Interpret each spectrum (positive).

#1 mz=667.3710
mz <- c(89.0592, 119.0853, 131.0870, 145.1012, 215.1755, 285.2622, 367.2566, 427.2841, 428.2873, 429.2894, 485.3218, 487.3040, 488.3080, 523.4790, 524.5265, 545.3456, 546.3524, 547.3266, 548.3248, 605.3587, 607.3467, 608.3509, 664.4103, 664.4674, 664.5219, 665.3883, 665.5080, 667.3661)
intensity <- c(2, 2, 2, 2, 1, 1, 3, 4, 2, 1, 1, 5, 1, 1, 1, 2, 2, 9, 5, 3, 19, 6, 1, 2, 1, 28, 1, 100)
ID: Neutral losses: C2H4O2 to 607.3467, C6H12O6 to 487.3040. By mass alone: 145.1012 C11H13+, 119.0853 C9H11+, 89.0592 C4H9O2+. RT 410 s.

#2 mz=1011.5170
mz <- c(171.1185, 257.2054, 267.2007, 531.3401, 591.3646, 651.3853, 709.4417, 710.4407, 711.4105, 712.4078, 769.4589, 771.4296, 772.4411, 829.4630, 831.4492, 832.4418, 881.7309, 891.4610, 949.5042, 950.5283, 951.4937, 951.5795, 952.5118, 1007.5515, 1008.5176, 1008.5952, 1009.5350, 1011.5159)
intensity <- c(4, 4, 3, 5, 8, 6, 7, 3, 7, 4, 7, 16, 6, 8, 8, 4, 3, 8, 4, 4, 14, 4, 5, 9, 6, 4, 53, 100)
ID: Tentative composition C49H80NaO20+. A better scan would help confirm this. RT 410 s.

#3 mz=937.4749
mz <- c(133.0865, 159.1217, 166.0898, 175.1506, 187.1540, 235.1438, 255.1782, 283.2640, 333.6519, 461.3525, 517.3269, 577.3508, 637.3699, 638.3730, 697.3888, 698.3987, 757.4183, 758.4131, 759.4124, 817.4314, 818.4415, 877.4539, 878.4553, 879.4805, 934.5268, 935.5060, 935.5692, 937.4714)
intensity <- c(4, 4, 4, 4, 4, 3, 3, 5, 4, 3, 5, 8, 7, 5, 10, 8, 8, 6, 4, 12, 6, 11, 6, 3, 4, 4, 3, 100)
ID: Peaks explained: 697.3888 C38H58NaO10+, 637.3699 C36H54NaO8+, 577.3508 C34H50NaO6+, 283.2640 C18H35O2+. Tentative composition C46H74NaO18+. RT 410 s.

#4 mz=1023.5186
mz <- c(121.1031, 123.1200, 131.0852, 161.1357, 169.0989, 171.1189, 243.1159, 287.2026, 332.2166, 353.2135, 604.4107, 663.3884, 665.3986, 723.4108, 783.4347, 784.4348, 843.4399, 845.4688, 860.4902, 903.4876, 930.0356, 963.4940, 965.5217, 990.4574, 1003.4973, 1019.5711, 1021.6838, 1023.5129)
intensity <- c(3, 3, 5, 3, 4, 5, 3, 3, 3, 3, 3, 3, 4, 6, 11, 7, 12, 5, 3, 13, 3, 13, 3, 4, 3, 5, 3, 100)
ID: Tentative composition C50H80NaO20+. A better scan would help confirm this. RT 410 s.
Candidates for C50H80O20 [M+Na]+, with the chance of each: COC1CC(OC2C(O)CC(OC3CCC4(C)C(=CCC5(O)C4CC(OC(C)=O)C4(C)C(O)(C(C)=O)CCC54O)C3)OC2C)OC(C)C1OC1CC(OC)C(OC2OC(C)C(O)C(OC)C2O)C(C)O1 (0.13); other (0.87)

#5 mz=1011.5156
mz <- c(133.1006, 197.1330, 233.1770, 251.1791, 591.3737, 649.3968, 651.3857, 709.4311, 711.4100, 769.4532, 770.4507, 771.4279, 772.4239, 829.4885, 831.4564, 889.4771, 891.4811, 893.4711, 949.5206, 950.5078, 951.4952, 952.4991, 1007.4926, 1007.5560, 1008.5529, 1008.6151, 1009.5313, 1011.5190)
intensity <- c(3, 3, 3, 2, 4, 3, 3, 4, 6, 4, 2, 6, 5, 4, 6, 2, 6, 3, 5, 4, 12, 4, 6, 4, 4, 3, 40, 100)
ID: Neutral losses: C2H4O2 to 951.4952. RT 411 s.

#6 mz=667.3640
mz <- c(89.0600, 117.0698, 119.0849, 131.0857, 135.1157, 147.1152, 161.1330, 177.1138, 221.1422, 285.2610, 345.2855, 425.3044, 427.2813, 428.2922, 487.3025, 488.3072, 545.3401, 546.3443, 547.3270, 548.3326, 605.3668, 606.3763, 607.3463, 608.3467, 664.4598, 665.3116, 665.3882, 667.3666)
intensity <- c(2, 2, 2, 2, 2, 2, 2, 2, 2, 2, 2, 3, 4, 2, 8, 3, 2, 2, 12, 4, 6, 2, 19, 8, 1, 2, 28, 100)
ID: Neutral losses: C6H12O6 to 487.3025. By mass alone: 161.1330 C12H17+, 135.1157 C10H15+, 119.0849 C9H11+, 117.0698 C9H9+, 89.0600 C4H9O2+. RT 411 s.

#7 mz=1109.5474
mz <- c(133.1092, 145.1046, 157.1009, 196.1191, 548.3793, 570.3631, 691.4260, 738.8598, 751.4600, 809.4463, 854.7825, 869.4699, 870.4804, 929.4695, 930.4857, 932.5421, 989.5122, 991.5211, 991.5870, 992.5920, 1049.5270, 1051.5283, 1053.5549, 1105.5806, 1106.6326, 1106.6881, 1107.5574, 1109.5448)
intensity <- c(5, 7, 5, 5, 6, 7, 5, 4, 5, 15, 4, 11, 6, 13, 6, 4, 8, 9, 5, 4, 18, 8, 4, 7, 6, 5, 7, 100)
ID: Neutral losses: C2H4O2 to 1049.5270. By mass alone: 157.1009 C12H13+. RT 413 s.

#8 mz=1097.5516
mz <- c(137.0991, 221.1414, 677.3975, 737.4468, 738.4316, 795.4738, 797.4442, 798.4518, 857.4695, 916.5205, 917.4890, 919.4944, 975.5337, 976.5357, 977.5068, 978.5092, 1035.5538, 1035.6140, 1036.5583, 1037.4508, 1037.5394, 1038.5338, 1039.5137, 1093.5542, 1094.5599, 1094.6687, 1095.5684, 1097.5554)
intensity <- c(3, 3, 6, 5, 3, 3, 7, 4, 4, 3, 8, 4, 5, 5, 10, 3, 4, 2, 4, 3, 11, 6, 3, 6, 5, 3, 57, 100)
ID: Tentative composition C53H86NaO22+. A better scan would help confirm this. RT 413 s.

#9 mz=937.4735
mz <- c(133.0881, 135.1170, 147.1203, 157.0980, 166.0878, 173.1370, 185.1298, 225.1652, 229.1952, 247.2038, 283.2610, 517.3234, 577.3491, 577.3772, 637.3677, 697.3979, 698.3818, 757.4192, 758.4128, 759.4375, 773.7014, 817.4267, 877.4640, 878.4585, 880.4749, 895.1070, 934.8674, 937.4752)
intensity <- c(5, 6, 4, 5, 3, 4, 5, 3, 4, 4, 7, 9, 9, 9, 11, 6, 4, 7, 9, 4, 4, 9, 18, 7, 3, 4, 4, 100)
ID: Tentative composition C46H74NaO18+. A better scan would help confirm this. RT 413 s.

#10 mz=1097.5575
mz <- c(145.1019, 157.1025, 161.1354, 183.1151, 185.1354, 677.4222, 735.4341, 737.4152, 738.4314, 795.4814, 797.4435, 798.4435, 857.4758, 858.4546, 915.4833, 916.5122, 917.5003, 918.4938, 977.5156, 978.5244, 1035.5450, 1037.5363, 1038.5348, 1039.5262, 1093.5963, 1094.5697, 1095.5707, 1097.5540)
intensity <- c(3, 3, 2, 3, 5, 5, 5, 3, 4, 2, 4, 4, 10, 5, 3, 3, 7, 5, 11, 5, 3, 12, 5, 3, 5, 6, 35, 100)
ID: Tentative composition C53H86NaO22+. A better scan would help confirm this. RT 414 s.

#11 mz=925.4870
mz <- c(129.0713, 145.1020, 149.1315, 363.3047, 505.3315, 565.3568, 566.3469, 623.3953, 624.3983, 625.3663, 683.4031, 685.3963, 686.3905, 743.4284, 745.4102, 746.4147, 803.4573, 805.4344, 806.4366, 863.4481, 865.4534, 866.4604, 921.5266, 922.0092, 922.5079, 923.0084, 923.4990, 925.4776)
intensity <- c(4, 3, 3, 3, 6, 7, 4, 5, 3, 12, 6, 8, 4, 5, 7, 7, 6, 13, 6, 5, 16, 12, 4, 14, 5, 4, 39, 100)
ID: By mass alone: 149.1315 C11H17+. RT 414 s.

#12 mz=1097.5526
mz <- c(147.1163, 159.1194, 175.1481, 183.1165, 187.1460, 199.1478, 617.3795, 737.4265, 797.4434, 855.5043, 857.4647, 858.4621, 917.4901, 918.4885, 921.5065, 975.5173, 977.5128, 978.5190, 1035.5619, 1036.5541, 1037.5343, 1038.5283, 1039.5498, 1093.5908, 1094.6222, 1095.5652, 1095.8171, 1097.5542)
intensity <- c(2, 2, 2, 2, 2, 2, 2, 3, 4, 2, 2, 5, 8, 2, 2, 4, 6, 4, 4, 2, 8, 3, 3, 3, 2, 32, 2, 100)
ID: Tentative composition C53H86NaO22+. A better scan would help confirm this. RT 416 s.

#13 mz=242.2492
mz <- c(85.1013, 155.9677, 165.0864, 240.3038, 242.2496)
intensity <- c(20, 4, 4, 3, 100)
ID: Ion formula C15H32NO+; adduct and structure open. A better scan would help confirm this. RT 416 s.

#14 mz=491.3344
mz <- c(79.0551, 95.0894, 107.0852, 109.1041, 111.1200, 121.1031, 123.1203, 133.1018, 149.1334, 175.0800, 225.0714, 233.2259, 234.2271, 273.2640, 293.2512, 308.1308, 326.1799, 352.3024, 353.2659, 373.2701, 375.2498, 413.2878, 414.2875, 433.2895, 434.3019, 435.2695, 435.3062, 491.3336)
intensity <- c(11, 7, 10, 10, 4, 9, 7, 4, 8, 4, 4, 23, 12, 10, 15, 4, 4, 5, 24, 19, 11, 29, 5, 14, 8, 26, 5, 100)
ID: Fragment formulas: 435.2695 C23H40NaO6+, 433.2895 C24H42NaO5+, 373.2701 C22H38NaO3+, 233.2259 C17H29+. Tentative composition C27H48NaO6+. RT 416 s.

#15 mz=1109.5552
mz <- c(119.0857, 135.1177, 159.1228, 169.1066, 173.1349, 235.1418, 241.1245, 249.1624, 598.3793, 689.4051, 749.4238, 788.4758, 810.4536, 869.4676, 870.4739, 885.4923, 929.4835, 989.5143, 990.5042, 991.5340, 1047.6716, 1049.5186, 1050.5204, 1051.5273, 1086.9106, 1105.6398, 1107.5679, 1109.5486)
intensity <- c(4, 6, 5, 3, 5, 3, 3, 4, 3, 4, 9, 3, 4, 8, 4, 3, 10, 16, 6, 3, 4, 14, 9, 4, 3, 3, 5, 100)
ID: By mass alone: 159.1228 C6H15N4O+, 119.0857 C9H11+. RT 416 s.

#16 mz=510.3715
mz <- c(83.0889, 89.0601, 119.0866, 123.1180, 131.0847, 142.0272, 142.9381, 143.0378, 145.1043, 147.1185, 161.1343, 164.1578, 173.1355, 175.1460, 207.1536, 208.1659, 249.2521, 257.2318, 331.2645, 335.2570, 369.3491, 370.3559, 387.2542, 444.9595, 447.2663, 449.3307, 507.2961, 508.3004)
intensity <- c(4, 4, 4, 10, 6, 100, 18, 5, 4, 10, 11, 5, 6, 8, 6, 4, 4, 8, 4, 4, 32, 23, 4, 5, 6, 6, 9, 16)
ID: Peaks explained: 369.3491 C27H45+, 131.0847 C10H11+. Ion formula C29H53NO4P+; adduct and structure open. RT 417 s.

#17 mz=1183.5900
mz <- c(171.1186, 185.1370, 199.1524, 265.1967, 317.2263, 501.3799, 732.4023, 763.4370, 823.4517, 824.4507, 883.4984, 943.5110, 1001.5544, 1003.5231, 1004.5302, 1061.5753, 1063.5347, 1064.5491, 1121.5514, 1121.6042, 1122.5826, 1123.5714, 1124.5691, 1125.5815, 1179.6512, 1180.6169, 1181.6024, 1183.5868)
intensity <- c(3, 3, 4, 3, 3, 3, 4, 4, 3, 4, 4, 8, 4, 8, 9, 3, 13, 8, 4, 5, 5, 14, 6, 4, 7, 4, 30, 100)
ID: Neutral losses: C2H4O2 to 1123.5714, C6H12O6 to 1003.5231. RT 418 s.

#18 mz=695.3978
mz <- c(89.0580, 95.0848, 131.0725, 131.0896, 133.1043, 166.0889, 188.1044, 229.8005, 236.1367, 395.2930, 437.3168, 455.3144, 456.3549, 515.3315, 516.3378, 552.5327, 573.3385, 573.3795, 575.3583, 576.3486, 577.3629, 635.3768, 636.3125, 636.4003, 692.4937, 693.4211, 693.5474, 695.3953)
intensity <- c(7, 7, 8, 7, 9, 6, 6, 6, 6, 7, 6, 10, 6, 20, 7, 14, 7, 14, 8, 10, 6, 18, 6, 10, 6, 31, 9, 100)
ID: Tentative composition C35H60NaO12+. A better scan would help confirm this. RT 418 s.

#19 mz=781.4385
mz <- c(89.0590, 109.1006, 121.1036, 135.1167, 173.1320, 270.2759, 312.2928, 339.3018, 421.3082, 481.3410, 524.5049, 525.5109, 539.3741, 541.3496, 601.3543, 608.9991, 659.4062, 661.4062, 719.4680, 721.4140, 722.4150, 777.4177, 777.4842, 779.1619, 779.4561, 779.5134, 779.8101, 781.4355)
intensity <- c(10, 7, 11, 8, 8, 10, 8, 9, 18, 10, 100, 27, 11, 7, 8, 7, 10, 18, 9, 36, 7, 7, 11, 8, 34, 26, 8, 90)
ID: Tentative composition C41H65O14+. A better scan would help confirm this. Much of the strong signal is not assigned to this ion. RT 418 s.

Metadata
Organism: Homo sapiens
Instrument: maXis impact HD
Sample: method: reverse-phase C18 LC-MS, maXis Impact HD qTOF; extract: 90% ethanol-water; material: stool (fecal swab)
Title: American Gut Phase 1 - Metabolomics
